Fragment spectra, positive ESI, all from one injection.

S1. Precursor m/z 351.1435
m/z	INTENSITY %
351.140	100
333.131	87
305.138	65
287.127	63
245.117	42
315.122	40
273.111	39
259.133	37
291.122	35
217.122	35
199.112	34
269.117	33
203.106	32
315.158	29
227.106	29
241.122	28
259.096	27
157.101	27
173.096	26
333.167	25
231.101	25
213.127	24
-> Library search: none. Formula: undetermined. Fragments with one fitting formula: 173.096 C12H13O+, 157.101 C12H13+. RT = 257 s

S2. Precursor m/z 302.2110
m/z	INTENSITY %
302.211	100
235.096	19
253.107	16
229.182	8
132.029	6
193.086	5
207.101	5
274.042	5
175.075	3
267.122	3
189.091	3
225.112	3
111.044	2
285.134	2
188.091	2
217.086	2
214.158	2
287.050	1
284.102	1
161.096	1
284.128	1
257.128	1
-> Ion formula probably C19H28NO2+. This ion alone may not settle the call. RT = 258 s

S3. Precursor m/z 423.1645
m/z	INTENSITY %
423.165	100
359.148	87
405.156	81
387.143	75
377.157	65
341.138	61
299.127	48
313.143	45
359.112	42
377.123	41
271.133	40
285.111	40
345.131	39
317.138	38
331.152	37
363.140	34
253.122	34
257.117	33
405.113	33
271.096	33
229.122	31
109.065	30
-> Likely formula C21H26O9 ([M+H]+, ion C21H27O9+). RT = 256 s.
Assigned peaks: 109.065 C7H9O+ | 229.122 C15H17O2+ | 253.122 C17H17O2+ | 257.117 C16H17O3+ | 271.096 C16H15O4+ | 271.133 C17H19O3+ | 299.127 C18H19O4+ | 341.138 C20H21O5+ | 405.156 C21H25O8+ | 423.165 C21H27O9+ (precursor)

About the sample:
Source given for the study: environmental samples
Preparation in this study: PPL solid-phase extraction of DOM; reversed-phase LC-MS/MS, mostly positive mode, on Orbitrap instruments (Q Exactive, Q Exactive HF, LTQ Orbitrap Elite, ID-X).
Extract: PPL solid-phase extraction
Method: laboratory 9
Material: algae extract 45% in marine DOM
Title: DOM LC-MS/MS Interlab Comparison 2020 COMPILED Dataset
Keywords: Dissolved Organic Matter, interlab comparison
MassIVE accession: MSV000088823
